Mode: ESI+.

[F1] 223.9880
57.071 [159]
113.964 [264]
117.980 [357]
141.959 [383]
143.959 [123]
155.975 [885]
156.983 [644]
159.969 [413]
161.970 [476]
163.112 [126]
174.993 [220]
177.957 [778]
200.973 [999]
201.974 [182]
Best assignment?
Reads as inorganic or metal-containing ion. RT 11.3 min.

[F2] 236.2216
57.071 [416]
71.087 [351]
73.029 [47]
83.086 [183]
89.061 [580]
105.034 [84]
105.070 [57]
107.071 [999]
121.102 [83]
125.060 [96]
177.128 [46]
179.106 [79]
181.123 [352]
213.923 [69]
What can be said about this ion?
Best ion formula, uncertain: C12H30NO3+. RT 11.2 min.
Structure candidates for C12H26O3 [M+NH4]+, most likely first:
  2-(2-octoxyethoxy)ethanol, CCCCCCCCOCCOCCO, p=0.10
  other, p=0.90
Peak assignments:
  m/z 57.071 C4H9+
  m/z 71.087 C5H11+
  m/z 73.029 C3H5O2+
  m/z 83.086 C6H11+
  m/z 107.071 C4H11O3+
  m/z 121.102 C9H13+

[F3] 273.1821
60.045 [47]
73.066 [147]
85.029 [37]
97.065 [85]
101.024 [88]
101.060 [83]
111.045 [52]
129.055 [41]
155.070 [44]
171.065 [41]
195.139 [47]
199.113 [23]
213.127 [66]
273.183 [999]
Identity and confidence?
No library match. Candidate ion formulas, none certain: C13H25N2O4+ (73% of fragment height). Fragments with one fitting formula: 129.055 C6H9O3+, 111.045 C6H7O2+, 101.060 C5H9O2+, 101.024 C4H5O3+, 97.065 C6H9O+, 85.029 C4H5O2+, 73.066 C4H9O+, 60.045 C2H6NO+. RT 11.3 min.

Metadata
Mass spectrometer: Q Exactive
Run type: blank
Dataset: Fusarium
